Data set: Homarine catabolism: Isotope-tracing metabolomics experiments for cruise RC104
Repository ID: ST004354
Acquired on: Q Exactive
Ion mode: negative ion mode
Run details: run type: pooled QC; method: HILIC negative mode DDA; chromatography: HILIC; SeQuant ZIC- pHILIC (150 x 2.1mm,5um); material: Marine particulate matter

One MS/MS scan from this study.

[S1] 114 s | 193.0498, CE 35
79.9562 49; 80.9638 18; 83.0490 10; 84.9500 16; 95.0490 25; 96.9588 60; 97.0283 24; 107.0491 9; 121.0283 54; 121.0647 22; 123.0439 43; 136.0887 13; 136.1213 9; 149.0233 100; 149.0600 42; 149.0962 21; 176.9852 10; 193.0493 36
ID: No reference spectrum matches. No formula scored well. Neutral losses: CO2 to 149.0600. The spectrum may be mixed.
